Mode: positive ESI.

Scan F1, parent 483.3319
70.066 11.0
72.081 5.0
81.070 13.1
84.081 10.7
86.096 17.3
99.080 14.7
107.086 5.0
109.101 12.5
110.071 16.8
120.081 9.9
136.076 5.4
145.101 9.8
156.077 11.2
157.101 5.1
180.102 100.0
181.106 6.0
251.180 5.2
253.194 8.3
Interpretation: Fragments with one fitting formula: 157.101 C12H13+, 156.077 C6H10N3O2+, 145.101 C11H13+, 136.076 C8H10NO+, 120.081 C8H10N+, 110.071 C5H8N3+, 109.101 C8H13+, 107.086 C8H11+, 99.080 C6H11O+, 86.096 C5H12N+, 84.081 C5H10N+, 81.070 C6H9+, 72.081 C4H10N+, 70.066 C4H8N+. Observed at 3.4 min.

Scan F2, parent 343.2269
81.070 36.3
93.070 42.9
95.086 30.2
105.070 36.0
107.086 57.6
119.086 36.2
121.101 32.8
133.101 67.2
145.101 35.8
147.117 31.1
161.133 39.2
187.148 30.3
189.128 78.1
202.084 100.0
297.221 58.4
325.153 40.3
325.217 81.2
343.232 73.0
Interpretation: Precursor loses H2O to 325.217, CH2O2 to 297.221. Fragments with one fitting formula: 161.133 C12H17+, 147.117 C11H15+, 145.101 C11H13+, 133.101 C10H13+, 121.101 C9H13+, 119.086 C9H11+, 107.086 C8H11+, 105.070 C8H9+, 95.086 C7H11+, 93.070 C7H9+, 81.070 C6H9+. Observed at 3.4 min.

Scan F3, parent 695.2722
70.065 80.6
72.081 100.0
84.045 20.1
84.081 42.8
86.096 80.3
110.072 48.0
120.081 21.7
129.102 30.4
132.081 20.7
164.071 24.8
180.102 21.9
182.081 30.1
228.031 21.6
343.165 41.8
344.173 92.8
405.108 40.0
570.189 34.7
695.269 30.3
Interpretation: Fragments with one fitting formula: 132.081 C9H10N+, 129.102 C6H13N2O+, 120.081 C8H10N+, 110.072 C5H8N3+, 86.096 C5H12N+, 84.081 C5H10N+, 84.045 C4H6NO+, 72.081 C4H10N+, 70.065 C4H8N+. Observed at 3.4 min.

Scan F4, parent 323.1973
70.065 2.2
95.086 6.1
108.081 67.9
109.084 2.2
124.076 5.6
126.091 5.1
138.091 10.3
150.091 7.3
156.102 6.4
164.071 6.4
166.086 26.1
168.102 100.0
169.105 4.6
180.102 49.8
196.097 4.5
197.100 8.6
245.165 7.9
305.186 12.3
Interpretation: Ion formula probably C17H27N2O4+. (p = 0.64). Observed at 3.4 min.
Fragment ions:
- 95.086 C7H11+
- 108.081 C7H10N+
- 124.076 C7H10NO+
- 126.091 C7H12NO+
- 138.091 C8H12NO+
- 150.091 C9H12NO+
- 156.102 C8H14NO2+
- 164.071 C9H10NO2+
- 166.086 C9H12NO2+
- 168.102 C9H14NO2+
- 180.102 C10H14NO2+
- 196.097 C10H14NO3+
- 245.165 C15H21N2O+ loss of C2H6O3
- 305.186 C17H25N2O3+ loss of H2O

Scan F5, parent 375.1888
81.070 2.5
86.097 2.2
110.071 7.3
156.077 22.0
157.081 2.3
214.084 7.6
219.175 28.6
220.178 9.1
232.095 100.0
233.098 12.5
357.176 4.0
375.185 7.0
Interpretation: Fragments with one fitting formula: 156.077 C6H10N3O2+, 110.071 C5H8N3+. Observed at 3.4 min.

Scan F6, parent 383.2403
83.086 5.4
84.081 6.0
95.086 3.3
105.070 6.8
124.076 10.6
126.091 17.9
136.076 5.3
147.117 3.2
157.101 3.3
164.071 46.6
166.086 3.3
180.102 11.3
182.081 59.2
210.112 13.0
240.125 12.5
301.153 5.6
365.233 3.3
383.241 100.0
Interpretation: Fragments with one fitting formula: 157.101 C12H13+, 147.117 C11H15+, 136.076 C8H10NO+, 126.091 C7H12NO+, 105.070 C8H9+, 95.086 C7H11+, 84.081 C5H10N+, 83.086 C6H11+. Observed at 3.4 min.

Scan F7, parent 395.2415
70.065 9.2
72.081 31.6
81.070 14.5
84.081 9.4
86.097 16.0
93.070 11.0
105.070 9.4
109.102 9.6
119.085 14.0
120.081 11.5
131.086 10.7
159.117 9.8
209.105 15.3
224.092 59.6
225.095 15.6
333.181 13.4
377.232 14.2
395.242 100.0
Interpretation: Precursor loses H2O to 377.232. Fragments with one fitting formula: 159.117 C12H15+, 131.086 C10H11+, 120.081 C8H10N+, 119.085 C9H11+, 109.102 C8H13+, 105.070 C8H9+, 93.070 C7H9+, 86.097 C5H12N+, 84.081 C5H10N+, 81.070 C6H9+, 72.081 C4H10N+, 70.065 C4H8N+. Observed at 3.5 min.

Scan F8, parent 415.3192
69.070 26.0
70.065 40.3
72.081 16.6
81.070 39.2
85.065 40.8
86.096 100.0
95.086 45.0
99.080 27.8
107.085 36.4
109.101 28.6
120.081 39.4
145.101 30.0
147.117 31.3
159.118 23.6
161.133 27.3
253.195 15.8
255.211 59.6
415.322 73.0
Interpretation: Fragments with one fitting formula: 161.133 C12H17+, 159.118 C12H15+, 147.117 C11H15+, 145.101 C11H13+, 120.081 C8H10N+, 109.101 C8H13+, 107.085 C8H11+, 95.086 C7H11+, 86.096 C5H12N+, 85.065 C5H9O+, 81.070 C6H9+, 72.081 C4H10N+, 70.065 C4H8N+, 69.070 C5H9+. Observed at 3.5 min.
